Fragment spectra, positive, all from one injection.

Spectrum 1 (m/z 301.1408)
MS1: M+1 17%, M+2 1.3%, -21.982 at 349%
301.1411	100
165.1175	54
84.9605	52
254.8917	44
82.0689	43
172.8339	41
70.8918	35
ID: Best ion formula, uncertain: C16H22NaO4+. A better scan would help confirm this. Much of the strong signal is not assigned to this ion. tR 91 s. Energy setting: 30.

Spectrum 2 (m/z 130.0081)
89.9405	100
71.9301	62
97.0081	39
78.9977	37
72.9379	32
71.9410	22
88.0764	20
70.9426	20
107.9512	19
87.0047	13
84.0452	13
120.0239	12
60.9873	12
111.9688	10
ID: Reads as inorganic or metal-containing ion. (p = 0.80) The spectrum may be mixed. tR 91 s. Energy setting: 30.

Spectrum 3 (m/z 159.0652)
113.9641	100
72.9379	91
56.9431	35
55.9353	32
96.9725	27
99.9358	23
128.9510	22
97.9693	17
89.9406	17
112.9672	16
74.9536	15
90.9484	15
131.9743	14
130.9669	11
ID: Ion formula C7H11O4+; adduct and structure open. May be an in-source fragment. Much of the strong signal is not assigned to this ion. The spectrum may be mixed. tR 91 s. Energy setting: 30.

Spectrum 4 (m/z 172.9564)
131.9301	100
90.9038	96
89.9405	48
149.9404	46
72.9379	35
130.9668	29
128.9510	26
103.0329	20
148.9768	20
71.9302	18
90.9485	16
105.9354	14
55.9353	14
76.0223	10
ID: Reads as inorganic or metal-containing ion. (p = 0.80) The spectrum may be mixed. tR 91 s. Energy setting: 30.

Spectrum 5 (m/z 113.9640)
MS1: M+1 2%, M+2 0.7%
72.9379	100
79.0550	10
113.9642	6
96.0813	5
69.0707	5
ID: No confident formula. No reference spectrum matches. tR 91 s. Energy setting: 30.

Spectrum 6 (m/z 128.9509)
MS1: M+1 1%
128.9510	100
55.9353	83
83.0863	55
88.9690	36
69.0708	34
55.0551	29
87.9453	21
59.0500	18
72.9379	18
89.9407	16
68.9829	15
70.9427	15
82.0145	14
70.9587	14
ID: Reads as iron adduct ion (FeC2H3NO2+). (p = 0.97). tR 91 s. Energy setting: 30.

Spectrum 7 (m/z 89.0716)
72.0452	100 <C3H6NO+ (NH3 lost)>
89.0716	6 <C3H9N2O+ precursor>
ID: Ion C3H9N2O+, likely [M+H]+ of C3H8N2O; structure open. (p = 0.79) The spectrum may be mixed. tR 92 s. Energy setting: 30.
Candidates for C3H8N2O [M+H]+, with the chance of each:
  0.07 1,1-Dimethylurea, CN(C)C(N)=O
  0.07 beta-alaninamide, NCCC(N)=O
  0.86 not listed

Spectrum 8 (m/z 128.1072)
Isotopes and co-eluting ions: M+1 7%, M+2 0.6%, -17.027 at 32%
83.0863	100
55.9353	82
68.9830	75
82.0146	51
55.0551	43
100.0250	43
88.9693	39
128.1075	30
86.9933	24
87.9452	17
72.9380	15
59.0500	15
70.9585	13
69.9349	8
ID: Best ion formula, uncertain: C7H14NO+. The call may need more than this one scan. Much of the strong signal is not assigned to this ion. tR 92 s. Energy setting: 30.

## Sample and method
Species: Homo sapiens
Instrument: Thermo Q Exactive Orbitrap
Method: positive mode, reversed phase
Strain: T24 bladder cancer cell line
Material: cultured cells
Time: 24 h
This injection: treatment: Hypoxia plus glucose restriction; sample source: T24 cells
Study: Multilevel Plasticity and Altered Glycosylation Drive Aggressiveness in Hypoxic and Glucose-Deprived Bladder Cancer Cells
